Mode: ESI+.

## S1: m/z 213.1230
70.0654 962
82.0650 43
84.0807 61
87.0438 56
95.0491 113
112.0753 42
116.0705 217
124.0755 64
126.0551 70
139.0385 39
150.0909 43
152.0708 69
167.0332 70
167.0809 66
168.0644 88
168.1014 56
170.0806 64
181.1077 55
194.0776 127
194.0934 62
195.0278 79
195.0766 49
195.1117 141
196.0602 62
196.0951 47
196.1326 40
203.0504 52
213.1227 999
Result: C10H17N2O3+; most likely C10H16N2O3 as [M+H]+. No structure assigned. Likely class: Carboxylic acids and derivatives. Confidence 0.83. Eluted at 0.4 min.
Fragment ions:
- m/z 70.0654 C4H8N+
- m/z 82.0650 C5H8N+
- m/z 84.0807 C5H10N+
- m/z 87.0438 C4H7O2+
- m/z 95.0491 C6H7O+
- m/z 112.0753 C6H10NO+
- m/z 116.0705 C5H10NO2+ (loss of C5H7NO)
- m/z 124.0755 C7H10NO+ (loss of C3H7NO2)
- m/z 126.0551 C6H8NO2+ (loss of C4H9NO)
- m/z 139.0385 C7H7O3+ (loss of C3H10N2)
- m/z 150.0909 C9H12NO+ (loss of CH5NO2)
- m/z 152.0708 C8H10NO2+ (loss of C2H7NO)
- m/z 167.0809 C8H11N2O2+ (loss of C2H6O)
- m/z 168.0644 C8H10NO3+ (loss of C2H7N)
- m/z 168.1014 C9H14NO2+ (loss of CH3NO)
- m/z 170.0806 C8H12NO3+ (loss of C2H5N)
- m/z 195.1117 C10H15N2O2+ (loss of H2O)
- m/z 213.1227 C10H17N2O3+ (precursor)
Structure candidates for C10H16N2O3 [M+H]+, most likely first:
- 0.44 Pro-Pro, O=C(O)C1CCCN1C(=O)C1CCCN1
- 0.56 none of these

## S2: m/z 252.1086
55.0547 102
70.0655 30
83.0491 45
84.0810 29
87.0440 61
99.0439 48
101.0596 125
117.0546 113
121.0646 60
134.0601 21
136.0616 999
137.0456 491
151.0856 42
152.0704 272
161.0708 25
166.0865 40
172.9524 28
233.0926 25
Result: Tentatively Deoxyadenosine, Nc1ncnc2c1ncn2C1CC(O)C(CO)O1 or a related isomer (C10H13N5O3, [M+H]+). Confidence 0.51. Eluted at 0.4 min.
Fragment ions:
- m/z 55.0547 C4H7+
- m/z 83.0491 C5H7O+
- m/z 87.0440 C4H7O2+
- m/z 99.0439 C5H7O2+
- m/z 101.0596 C5H9O2+
- m/z 117.0546 C5H9O3+
- m/z 136.0616 C5H6N5+
- m/z 137.0456 C5H5N4O+
- m/z 151.0856 C8H11N2O+
- m/z 152.0704 C8H10NO2+
Structure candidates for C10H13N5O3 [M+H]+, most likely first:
- 0.27 Deoxyadenosine, Nc1ncnc2c1ncn2C1CC(O)C(CO)O1
- 0.73 none of these

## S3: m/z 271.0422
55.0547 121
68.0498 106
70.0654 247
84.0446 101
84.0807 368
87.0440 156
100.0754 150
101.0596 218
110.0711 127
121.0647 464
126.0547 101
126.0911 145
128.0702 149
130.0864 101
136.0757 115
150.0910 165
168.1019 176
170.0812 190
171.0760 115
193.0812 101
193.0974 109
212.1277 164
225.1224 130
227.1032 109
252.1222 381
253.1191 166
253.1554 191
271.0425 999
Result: Small ions: 101.0596 C5H9O2+, 87.0440 C4H7O2+, 84.0446 C4H6NO+, 70.0654 C4H8N+, 68.0498 C4H6N+, 55.0547 C4H7+. Often a marker: 84.0446 (glutamate or glutamine fragment), 70.0654 (proline immonium); isomers are possible. Formula: undetermined. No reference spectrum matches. Eluted at 0.4 min.

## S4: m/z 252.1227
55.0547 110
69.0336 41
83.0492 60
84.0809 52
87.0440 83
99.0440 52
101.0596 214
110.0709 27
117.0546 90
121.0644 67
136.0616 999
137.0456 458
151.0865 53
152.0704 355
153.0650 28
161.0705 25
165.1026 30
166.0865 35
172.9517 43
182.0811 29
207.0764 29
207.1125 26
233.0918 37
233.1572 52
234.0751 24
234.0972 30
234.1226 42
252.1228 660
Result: Best ion formula, uncertain: C13H18NO4+. A better scan would help confirm this. Eluted at 0.4 min.

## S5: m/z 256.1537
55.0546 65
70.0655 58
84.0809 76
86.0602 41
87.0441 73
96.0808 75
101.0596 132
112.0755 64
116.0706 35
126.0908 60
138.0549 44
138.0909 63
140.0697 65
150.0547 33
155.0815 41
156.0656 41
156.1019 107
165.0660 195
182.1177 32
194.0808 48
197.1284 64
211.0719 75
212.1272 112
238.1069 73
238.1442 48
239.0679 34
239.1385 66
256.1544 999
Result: Best ion formula, uncertain: C13H22NO4+. A better scan would help confirm this. Confidence 0.78. Eluted at 0.4 min.
Fragment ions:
- m/z 55.0546 C4H7+
- m/z 70.0655 C4H8N+
- m/z 84.0809 C5H10N+
- m/z 86.0602 C4H8NO+
- m/z 87.0441 C4H7O2+
- m/z 96.0808 C6H10N+
- m/z 101.0596 C5H9O2+
- m/z 112.0755 C6H10NO+
- m/z 116.0706 C5H10NO2+
- m/z 126.0908 C7H12NO+
- m/z 138.0549 C7H8NO2+
- m/z 138.0909 C8H12NO+
- m/z 140.0697 C7H10NO2+
- m/z 156.0656 C7H10NO3+
- m/z 156.1019 C8H14NO2+
- m/z 182.1177 C10H16NO2+ (loss of C3H6O2)
- m/z 194.0808 C10H12NO3+ (loss of C3H10O)
- m/z 212.1272 C11H18NO3+ (loss of C2H4O)
- m/z 238.1442 C13H20NO3+ (loss of H2O)
- m/z 256.1544 C13H22NO4+ (precursor)
Structure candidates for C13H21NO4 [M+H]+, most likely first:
- 0.09 CCCC(=NOCC)C1=C(O)CC(C)(C)OC1=O
- 0.06 CC=C(C)C(=O)OCC1CC[N+]2([O-])CCC(O)C12
- 0.06 CC=C(C)C(=O)OC1C(O)C2CC(O)CC1N2C
- 0.79 none of these

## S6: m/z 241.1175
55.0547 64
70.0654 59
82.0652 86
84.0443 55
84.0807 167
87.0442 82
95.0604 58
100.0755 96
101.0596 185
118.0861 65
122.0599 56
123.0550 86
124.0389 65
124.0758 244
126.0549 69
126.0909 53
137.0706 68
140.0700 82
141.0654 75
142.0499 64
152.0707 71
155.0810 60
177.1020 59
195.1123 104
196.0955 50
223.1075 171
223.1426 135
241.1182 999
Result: Best ion formula, uncertain: C11H17N2O4+. Confidence 0.53. Eluted at 0.4 min.
Fragment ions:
- m/z 55.0547 C4H7+
- m/z 70.0654 C4H8N+
- m/z 82.0652 C5H8N+
- m/z 84.0443 C4H6NO+
- m/z 84.0807 C5H10N+
- m/z 87.0442 C4H7O2+
- m/z 95.0604 C5H7N2+
- m/z 100.0755 C5H10NO+
- m/z 101.0596 C5H9O2+
- m/z 118.0861 C5H12NO2+
- m/z 122.0599 C7H8NO+
- m/z 123.0550 C6H7N2O+
- m/z 124.0389 C6H6NO2+
- m/z 124.0758 C7H10NO+
- m/z 126.0549 C6H8NO2+
- m/z 126.0909 C7H12NO+
- m/z 137.0706 C7H9N2O+
- m/z 140.0700 C7H10NO2+
- m/z 141.0654 C6H9N2O2+
- m/z 142.0499 C6H8NO3+ (loss of C5H9NO)
- m/z 152.0707 C8H10NO2+ (loss of C3H7NO2)
- m/z 155.0810 C7H11N2O2+ (loss of C4H6O2)
- m/z 177.1020 C10H13N2O+ (loss of CH2O2 + H2O)
- m/z 195.1123 C10H15N2O2+ (loss of CH2O2)
- m/z 223.1075 C11H15N2O3+ (loss of H2O)
- m/z 241.1182 C11H17N2O4+ (precursor)

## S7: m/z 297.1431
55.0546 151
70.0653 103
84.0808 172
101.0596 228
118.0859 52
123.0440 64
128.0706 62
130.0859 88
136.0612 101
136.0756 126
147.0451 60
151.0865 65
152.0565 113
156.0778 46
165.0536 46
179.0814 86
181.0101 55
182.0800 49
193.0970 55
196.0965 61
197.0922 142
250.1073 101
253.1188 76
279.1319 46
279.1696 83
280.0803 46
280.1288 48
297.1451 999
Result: Mass differences fit H2O to 279.1319, C6H10O4 to 151.0865. Formula candidates: C14H21N2O5+ (77% of fragment height). Top candidate: [M+H]+ of C14H20N2O5. Assuming C14H21N2O5+: fragments: 253.1188 C12H17N2O4+, 250.1073 C13H16NO4+, 197.0922 C9H13N2O3+, 196.0965 C10H14NO3+, 193.0970 C10H13N2O2+, 179.0814 C9H11N2O2+, 165.0536 C9H9O3+, 151.0865 C8H11N2O+, 136.0756 C8H10NO+, 136.0612 C4H10NO4+, 130.0859 C6H12NO2+, 128.0706 C6H10NO2+, 123.0440 C7H7O2+, 118.0859 C5H12NO2+, 101.0596 C5H9O2+, 84.0808 C5H10N+, 70.0653 C4H8N+, 55.0546 C4H7+. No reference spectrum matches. Eluted at 0.4 min.

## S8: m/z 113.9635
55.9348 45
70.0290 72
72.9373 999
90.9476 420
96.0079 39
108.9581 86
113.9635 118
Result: Likely iron adduct ion: FeC2H4NO+. Confidence 0.97. Eluted at 0.4 min.

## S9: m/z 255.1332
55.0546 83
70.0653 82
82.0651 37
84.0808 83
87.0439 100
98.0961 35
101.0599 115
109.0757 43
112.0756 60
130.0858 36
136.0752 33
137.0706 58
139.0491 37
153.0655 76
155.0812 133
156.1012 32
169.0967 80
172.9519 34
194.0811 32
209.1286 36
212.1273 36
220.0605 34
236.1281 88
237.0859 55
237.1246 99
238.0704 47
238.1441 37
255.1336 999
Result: Best ion formula, uncertain: C12H19N2O4+. Confidence 0.55. Eluted at 0.4 min.
Fragment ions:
- m/z 55.0546 C4H7+
- m/z 70.0653 C4H8N+
- m/z 82.0651 C5H8N+
- m/z 84.0808 C5H10N+
- m/z 87.0439 C4H7O2+
- m/z 98.0961 C6H12N+
- m/z 101.0599 C5H9O2+
- m/z 109.0757 C6H9N2+
- m/z 112.0756 C6H10NO+
- m/z 130.0858 C6H12NO2+
- m/z 136.0752 C8H10NO+
- m/z 137.0706 C7H9N2O+
- m/z 153.0655 C7H9N2O2+
- m/z 155.0812 C7H11N2O2+
- m/z 156.1012 C8H14NO2+ (loss of C4H5NO2)
- m/z 169.0967 C8H13N2O2+ (loss of C4H6O2)
- m/z 194.0811 C10H12NO3+ (loss of C2H7NO)
- m/z 209.1286 C11H17N2O2+ (loss of CH2O2)
- m/z 212.1273 C11H18NO3+ (loss of HNCO)
- m/z 255.1336 C12H19N2O4+ (precursor)

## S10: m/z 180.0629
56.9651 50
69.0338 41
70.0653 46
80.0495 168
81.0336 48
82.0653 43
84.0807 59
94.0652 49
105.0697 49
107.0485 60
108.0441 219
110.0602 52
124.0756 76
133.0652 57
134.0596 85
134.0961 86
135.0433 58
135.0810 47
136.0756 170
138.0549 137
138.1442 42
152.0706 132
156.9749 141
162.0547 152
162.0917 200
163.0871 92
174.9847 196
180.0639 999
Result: Composition C7H11NNaO3+; not identified further. This ion alone may not settle the call. Eluted at 0.5 min.

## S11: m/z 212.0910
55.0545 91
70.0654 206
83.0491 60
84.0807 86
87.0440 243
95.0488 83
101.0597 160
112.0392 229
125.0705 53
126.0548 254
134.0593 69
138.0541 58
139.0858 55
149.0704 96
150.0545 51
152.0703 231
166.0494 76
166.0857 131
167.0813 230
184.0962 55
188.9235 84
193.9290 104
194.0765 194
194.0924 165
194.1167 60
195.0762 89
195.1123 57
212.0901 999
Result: Mass differences fit CH2O2 to 166.0857, C2H6O to 166.0494, C2H4O2 to 152.0703, C5H7NO3 to 83.0491. Formula candidates: C10H14NO4+ (59% of fragment height). Top candidate: [M+H]+ of C10H13NO4. Assuming C10H14NO4+: assigned ions: 184.0962 C9H14NO3+, 166.0857 C9H12NO2+, 166.0494 C8H8NO3+, 152.0703 C8H10NO2+, 150.0545 C8H8NO2+, 138.0541 C7H8NO2+, 134.0593 C8H8NO+, 126.0548 C6H8NO2+, 112.0392 C5H6NO2+, 101.0597 C5H9O2+, 95.0488 C6H7O+, 87.0440 C4H7O2+, 84.0807 C5H10N+, 83.0491 C5H7O+, 70.0654 C4H8N+, 55.0545 C4H7+. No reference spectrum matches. Eluted at 0.5 min.

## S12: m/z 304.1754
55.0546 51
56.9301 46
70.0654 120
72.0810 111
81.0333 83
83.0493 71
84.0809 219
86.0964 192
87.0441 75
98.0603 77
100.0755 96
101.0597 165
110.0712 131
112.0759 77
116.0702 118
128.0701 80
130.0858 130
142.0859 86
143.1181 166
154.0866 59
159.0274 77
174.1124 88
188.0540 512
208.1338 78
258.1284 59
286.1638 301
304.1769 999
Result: Composition C14H26NO6+; not identified further. A better scan would help confirm this. Confidence 0.96. Eluted at 0.5 min.
Fragment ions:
- m/z 55.0546 C4H7+
- m/z 70.0654 C4H8N+
- m/z 72.0810 C4H10N+
- m/z 81.0333 C5H5O+
- m/z 83.0493 C5H7O+
- m/z 84.0809 C5H10N+
- m/z 86.0964 C5H12N+
- m/z 87.0441 C4H7O2+
- m/z 98.0603 C5H8NO+
- m/z 100.0755 C5H10NO+
- m/z 101.0597 C5H9O2+
- m/z 112.0759 C6H10NO+
- m/z 116.0702 C5H10NO2+
- m/z 128.0701 C6H10NO2+
- m/z 130.0858 C6H12NO2+
- m/z 142.0859 C7H12NO2+
- m/z 154.0866 C8H12NO2+
- m/z 174.1124 C8H16NO3+
- m/z 208.1338 C12H18NO2+ (loss of C2H8O4)
- m/z 286.1638 C14H24NO5+ (loss of H2O)
- m/z 304.1769 C14H26NO6+ (precursor)

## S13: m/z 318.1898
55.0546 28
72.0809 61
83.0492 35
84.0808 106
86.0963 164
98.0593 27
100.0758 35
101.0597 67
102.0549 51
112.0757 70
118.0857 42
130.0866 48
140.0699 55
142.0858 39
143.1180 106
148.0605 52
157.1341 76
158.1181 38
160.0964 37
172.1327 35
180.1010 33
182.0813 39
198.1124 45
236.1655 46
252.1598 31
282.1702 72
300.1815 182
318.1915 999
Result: Best ion formula, uncertain: C15H28NO6+. A better scan would help confirm this. Confidence 0.77. Eluted at 0.5 min.
Fragment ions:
- m/z 55.0546 C4H7+
- m/z 72.0809 C4H10N+
- m/z 83.0492 C5H7O+
- m/z 84.0808 C5H10N+
- m/z 86.0963 C5H12N+
- m/z 98.0593 C5H8NO+
- m/z 100.0758 C5H10NO+
- m/z 101.0597 C5H9O2+
- m/z 102.0549 C4H8NO2+
- m/z 112.0757 C6H10NO+
- m/z 118.0857 C5H12NO2+
- m/z 130.0866 C6H12NO2+
- m/z 140.0699 C7H10NO2+
- m/z 142.0858 C7H12NO2+
- m/z 148.0605 C5H10NO4+
- m/z 158.1181 C8H16NO2+
- m/z 160.0964 C7H14NO3+
- m/z 172.1327 C9H18NO2+
- m/z 198.1124 C10H16NO3+
- m/z 252.1598 C14H22NO3+ (loss of CH6O3)
- m/z 282.1702 C15H24NO4+ (loss of 2 H2O)
- m/z 318.1915 C15H28NO6+ (precursor)
Structure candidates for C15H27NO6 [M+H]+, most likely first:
- 0.17 CC(C)C(O)(C(=O)OCC1CC[N+]2([O-])CCC(O)C12)C(C)O
- 0.11 CC(C)C(O)(C(=O)OC1CC[N+]2([O-])CCC(CO)C12)C(C)O
- 0.72 none of these

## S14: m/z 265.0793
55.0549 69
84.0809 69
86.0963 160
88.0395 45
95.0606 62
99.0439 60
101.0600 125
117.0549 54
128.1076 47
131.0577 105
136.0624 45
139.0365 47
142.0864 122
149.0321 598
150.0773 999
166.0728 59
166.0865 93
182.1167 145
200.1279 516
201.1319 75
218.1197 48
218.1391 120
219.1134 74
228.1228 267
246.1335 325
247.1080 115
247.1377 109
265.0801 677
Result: Composition C10H14N2NaO5+; not identified further. Eluted at 0.5 min.

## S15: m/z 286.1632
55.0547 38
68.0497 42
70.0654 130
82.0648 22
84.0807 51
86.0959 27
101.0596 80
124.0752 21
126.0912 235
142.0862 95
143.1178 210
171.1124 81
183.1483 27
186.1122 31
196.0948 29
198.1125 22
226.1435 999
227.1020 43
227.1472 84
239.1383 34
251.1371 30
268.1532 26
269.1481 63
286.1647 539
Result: Small ions: 143.1178 C7H15N2O+, 142.0862 C7H12NO2+, 126.0912 C7H12NO+, 101.0596 C5H9O2+, 84.0807 C5H10N+, 70.0654 C4H8N+. Formula: undetermined. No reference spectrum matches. Eluted at 0.5 min.

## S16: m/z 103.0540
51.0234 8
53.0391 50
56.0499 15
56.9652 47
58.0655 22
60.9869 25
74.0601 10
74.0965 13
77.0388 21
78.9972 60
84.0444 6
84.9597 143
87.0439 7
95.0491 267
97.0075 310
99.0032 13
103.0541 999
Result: Composition C8H7+; not identified further. May be an in-source fragment. Eluted at 0.5 min.

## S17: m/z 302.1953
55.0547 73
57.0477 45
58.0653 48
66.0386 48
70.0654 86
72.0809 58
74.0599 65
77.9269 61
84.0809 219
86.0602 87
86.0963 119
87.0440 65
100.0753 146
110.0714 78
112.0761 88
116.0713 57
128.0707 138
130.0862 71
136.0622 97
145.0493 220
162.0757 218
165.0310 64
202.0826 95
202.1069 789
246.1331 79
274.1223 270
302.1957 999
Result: Best ion formula, uncertain: C15H28NO5+. Confidence 0.83. Eluted at 0.5 min.
Fragment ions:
- m/z 55.0547 C4H7+
- m/z 58.0653 C3H8N+
- m/z 70.0654 C4H8N+
- m/z 72.0809 C4H10N+
- m/z 74.0599 C3H8NO+
- m/z 84.0809 C5H10N+
- m/z 86.0602 C4H8NO+
- m/z 86.0963 C5H12N+
- m/z 87.0440 C4H7O2+
- m/z 100.0753 C5H10NO+
- m/z 112.0761 C6H10NO+
- m/z 116.0713 C5H10NO2+
- m/z 128.0707 C6H10NO2+
- m/z 130.0862 C6H12NO2+
- m/z 145.0493 C6H9O4+
- m/z 162.0757 C6H12NO4+
- m/z 202.1069 C9H16NO4+
- m/z 246.1331 C11H20NO5+ (loss of C4H8)
- m/z 302.1957 C15H28NO5+ (precursor)

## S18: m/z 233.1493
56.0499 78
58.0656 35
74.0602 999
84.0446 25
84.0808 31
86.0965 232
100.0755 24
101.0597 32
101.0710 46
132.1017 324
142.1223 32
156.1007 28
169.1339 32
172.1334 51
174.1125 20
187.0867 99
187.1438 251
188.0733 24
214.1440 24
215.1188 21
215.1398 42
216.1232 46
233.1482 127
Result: C10H21N2O4+; most likely C10H20N2O4 as [M+H]+. No structure assigned. Confidence 0.97. Eluted at 0.5 min.
Fragment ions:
- m/z 56.0499 C3H6N+
- m/z 74.0602 C3H8NO+
- m/z 86.0965 C5H12N+
- m/z 101.0710 C4H9N2O+
- m/z 132.1017 C6H14NO2+
- m/z 172.1334 C9H18NO2+ (loss of CH3NO2)
- m/z 187.1438 C9H19N2O2+ (loss of CH2O2)
- m/z 215.1398 C10H19N2O3+ (loss of H2O)
- m/z 216.1232 C10H18NO4+ (loss of NH3)
- m/z 233.1482 C10H21N2O4+ (precursor)
Structure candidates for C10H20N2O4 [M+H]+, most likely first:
- 0.30 Threonylleucine, CC(C)CC(NC(=O)C(N)C(C)O)C(=O)O
- 0.10 Thr-Ile, CCC(C)C(NC(=O)C(N)C(C)O)C(=O)O
- 0.60 none of these

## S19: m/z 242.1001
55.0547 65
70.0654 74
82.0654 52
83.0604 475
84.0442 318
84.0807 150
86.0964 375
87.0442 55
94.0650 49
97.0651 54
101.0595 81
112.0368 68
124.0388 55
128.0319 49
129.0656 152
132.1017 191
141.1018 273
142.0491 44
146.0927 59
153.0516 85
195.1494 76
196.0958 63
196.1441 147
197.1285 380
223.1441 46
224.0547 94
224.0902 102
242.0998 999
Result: Composition C9H17NNaO5+; not identified further. Confidence 0.99. Eluted at 0.5 min.
Fragment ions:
- m/z 55.0547 C4H7+
- m/z 70.0654 C4H8N+
- m/z 82.0654 C5H8N+
- m/z 84.0442 C4H6NO+
- m/z 84.0807 C5H10N+
- m/z 86.0964 C5H12N+
- m/z 87.0442 C4H7O2+
- m/z 94.0650 C6H8N+
- m/z 97.0651 C6H9O+
- m/z 101.0595 C5H9O2+
- m/z 112.0368 C3H7NNaO2+
- m/z 124.0388 C6H6NO2+
- m/z 128.0319 C3H7NNaO3+
- m/z 132.1017 C6H14NO2+
- m/z 142.0491 C6H8NO3+
- m/z 153.0516 C6H10NaO3+ (loss of C3H7NO2)
- m/z 242.0998 C9H17NNaO5+ (precursor)

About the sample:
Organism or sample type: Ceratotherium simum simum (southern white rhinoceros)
Mass spectrometer: Q Exactive
Study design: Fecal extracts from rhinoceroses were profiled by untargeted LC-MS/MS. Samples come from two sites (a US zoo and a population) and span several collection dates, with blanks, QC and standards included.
Extract: methanol-water (1:1)
Material: feces
Sex: female
Method: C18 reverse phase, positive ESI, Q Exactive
Health: healthy
Project: SD Zoo - Rhino fecal samples 2019
